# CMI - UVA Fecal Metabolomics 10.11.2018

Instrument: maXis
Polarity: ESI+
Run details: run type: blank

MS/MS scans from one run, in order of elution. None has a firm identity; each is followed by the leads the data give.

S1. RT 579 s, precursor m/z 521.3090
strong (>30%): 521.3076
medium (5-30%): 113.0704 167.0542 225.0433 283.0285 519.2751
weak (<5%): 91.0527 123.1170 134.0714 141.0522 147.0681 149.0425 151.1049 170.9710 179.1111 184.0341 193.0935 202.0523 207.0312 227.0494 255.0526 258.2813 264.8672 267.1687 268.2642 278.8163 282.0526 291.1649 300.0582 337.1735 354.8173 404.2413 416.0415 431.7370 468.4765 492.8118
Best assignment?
Likely siloxane background ion. This scan alone may not settle the call.

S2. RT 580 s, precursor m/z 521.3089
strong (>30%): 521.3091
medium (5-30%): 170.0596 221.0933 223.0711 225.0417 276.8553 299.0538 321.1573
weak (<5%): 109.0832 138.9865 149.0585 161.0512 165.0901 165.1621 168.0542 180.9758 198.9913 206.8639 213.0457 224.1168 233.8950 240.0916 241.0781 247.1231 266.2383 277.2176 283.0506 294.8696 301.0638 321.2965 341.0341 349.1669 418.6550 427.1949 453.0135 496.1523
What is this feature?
Likely siloxane background ion. This scan alone may not settle the call.

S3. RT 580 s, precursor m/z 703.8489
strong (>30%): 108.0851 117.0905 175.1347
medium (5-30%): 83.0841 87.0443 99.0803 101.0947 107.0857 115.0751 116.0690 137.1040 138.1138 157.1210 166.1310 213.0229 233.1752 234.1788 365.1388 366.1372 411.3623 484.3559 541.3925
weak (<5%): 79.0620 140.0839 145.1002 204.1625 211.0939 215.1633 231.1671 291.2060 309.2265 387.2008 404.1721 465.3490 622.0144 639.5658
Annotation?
Small ions: 107.0857 C8H11+, 87.0443 C4H7O2+.

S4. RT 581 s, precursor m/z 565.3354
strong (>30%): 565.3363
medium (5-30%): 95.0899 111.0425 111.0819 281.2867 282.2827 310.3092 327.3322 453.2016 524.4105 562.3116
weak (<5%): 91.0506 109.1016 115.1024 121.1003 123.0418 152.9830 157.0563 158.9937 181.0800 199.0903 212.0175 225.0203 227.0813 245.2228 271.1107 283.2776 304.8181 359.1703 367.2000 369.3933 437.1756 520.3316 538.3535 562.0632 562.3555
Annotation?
Small ions: 109.1016 C8H13+.

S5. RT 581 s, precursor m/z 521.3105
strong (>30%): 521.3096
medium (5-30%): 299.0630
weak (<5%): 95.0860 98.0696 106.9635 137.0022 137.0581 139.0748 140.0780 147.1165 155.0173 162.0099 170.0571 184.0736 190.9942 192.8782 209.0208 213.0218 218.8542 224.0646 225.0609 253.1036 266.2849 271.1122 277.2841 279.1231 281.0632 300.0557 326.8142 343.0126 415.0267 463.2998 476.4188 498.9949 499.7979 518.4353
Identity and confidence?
Likely siloxane background ion. This scan alone may not settle the call.

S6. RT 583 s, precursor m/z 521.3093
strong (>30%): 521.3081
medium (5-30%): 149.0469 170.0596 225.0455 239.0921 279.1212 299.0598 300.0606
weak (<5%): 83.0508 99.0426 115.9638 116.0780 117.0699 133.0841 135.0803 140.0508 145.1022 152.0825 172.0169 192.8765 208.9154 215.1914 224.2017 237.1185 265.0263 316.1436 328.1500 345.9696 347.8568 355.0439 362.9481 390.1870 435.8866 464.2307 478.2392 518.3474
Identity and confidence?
Likely siloxane background ion. This scan alone may not settle the call.

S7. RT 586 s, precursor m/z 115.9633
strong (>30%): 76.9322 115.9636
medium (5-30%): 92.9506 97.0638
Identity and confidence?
Likely inorganic or metal-containing ion. This scan alone may not settle the call.

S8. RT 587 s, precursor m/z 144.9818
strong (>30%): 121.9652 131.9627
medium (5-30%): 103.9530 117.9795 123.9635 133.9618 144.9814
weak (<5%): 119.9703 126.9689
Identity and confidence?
Likely inorganic or metal-containing ion.

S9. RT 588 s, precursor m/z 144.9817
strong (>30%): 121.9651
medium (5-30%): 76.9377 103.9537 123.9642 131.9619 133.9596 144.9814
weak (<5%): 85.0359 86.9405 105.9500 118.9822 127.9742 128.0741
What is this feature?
Likely inorganic or metal-containing ion.

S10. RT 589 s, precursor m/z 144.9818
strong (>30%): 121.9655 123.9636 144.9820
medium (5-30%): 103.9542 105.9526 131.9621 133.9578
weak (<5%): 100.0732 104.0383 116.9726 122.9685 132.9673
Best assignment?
Likely inorganic or metal-containing ion.

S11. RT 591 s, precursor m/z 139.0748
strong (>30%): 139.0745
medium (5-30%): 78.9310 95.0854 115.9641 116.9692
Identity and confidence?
Best ion formula, uncertain: C8H11O2+. This scan alone may not settle the call.

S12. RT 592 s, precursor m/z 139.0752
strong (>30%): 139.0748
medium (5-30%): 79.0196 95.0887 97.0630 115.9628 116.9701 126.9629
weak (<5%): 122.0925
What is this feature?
C8H11O2+; most likely C8H10O2 as [M+H]+. No structure assigned.

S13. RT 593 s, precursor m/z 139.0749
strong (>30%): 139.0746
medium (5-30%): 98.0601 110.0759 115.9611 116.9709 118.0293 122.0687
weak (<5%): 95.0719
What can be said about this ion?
Best ion formula, uncertain: C8H11O2+. This scan alone may not settle the call.

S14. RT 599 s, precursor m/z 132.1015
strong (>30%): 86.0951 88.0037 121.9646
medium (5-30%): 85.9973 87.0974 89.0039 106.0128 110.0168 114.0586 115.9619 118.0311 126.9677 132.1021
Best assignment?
The ion is C6H14NO2+. This scan alone may not settle the call. Some main peaks are unassigned, so the spectrum may be mixed.

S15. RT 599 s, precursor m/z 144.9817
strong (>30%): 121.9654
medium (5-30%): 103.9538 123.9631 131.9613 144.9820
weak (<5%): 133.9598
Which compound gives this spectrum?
Likely inorganic or metal-containing ion.

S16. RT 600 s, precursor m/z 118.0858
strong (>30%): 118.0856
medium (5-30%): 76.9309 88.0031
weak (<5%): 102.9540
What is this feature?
Best ion formula, uncertain: C5H12NO2+.
